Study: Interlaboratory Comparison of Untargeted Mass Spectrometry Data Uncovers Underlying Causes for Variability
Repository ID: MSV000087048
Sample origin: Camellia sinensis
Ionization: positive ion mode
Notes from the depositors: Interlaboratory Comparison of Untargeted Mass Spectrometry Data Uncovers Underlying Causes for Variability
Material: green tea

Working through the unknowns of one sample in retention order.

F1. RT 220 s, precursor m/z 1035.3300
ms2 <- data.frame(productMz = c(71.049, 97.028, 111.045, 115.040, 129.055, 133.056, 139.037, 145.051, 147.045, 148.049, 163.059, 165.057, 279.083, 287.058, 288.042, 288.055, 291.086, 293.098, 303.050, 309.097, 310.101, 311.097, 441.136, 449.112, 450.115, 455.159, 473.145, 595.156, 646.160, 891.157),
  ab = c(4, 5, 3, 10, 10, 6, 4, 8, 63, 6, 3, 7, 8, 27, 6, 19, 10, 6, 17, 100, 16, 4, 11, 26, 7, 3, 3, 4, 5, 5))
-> Fragment formulas: 309.097 C15H17O7+, 287.058 C15H11O6+, 147.045 C9H7O2+. Best ion formula, uncertain: C48H59O25+.

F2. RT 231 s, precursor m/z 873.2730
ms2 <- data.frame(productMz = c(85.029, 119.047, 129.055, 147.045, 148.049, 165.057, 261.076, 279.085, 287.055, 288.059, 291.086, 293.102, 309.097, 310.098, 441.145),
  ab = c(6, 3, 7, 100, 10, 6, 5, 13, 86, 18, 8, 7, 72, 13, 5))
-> Best ion formula, uncertain: C42H49O20+. Another ion of the same compound would help confirm this.

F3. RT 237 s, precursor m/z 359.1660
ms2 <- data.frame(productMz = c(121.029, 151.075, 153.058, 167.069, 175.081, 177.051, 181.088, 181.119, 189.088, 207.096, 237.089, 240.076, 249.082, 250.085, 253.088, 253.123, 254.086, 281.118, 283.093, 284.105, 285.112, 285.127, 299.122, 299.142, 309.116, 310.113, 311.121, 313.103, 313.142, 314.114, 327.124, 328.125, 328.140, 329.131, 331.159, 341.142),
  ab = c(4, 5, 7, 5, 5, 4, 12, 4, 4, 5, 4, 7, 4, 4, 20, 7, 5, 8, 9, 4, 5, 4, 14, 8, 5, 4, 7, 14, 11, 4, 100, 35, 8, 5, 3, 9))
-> Likely metal adduct ion.

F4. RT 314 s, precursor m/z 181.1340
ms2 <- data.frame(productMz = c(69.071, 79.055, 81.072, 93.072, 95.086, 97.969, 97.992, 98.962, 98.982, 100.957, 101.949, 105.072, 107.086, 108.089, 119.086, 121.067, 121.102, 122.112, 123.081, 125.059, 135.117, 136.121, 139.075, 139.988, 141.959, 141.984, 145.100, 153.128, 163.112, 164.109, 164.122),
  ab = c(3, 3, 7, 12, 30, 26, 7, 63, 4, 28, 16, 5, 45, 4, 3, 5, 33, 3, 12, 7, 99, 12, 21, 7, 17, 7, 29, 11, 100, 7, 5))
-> Best ion formula, uncertain: C10H17N2O+. Another ion of the same compound would help confirm this.

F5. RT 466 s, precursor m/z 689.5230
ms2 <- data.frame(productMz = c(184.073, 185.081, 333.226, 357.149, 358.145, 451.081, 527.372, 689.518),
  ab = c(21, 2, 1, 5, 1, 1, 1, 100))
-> Best ion formula, uncertain: C37H74N2O7P+. This scan alone may not settle the call.

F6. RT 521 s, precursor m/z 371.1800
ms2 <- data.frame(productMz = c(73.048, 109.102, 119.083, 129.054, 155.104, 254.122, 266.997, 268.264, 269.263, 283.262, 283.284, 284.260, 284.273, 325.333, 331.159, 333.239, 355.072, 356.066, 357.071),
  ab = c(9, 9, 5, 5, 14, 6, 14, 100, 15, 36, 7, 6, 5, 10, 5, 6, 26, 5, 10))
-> Likely siloxane background ion. This scan alone may not settle the call.

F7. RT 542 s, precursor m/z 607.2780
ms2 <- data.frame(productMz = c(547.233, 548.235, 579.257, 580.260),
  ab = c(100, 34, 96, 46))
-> Likely siloxane background ion. This scan alone may not settle the call.

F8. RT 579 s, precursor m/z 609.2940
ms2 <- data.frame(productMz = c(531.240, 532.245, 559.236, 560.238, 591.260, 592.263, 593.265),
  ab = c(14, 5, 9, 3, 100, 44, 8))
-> Likely siloxane background ion. This scan alone may not settle the call.

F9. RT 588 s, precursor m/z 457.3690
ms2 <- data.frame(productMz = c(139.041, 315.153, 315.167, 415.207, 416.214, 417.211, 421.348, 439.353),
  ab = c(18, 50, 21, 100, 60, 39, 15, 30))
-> Neutral losses: 2 H2O to 421.348. Best ion formula, uncertain: C30H49O3+. This scan alone may not settle the call.

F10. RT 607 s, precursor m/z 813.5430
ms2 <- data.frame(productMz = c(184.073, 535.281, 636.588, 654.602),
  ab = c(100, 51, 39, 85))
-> Likely siloxane background ion. This scan alone may not settle the call.

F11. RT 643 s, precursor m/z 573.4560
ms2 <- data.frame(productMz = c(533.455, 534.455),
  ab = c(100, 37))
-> Likely siloxane background ion. This scan alone may not settle the call.

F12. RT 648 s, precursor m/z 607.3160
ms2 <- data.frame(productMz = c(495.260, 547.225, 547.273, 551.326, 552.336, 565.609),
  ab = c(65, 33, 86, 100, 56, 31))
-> Likely siloxane background ion. This scan alone may not settle the call.

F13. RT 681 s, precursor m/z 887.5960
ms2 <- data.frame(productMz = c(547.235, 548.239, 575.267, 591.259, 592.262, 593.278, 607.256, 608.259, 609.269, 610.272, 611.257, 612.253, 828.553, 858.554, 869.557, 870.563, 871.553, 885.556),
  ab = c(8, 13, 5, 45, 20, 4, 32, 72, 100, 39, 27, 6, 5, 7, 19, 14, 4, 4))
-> Likely siloxane background ion. This scan alone may not settle the call.

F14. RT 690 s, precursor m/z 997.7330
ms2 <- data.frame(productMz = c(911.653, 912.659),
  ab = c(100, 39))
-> Likely siloxane background ion. This scan alone may not settle the call.

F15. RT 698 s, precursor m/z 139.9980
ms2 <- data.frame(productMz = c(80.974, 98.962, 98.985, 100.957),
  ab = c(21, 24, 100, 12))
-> Likely inorganic or metal-containing ion.
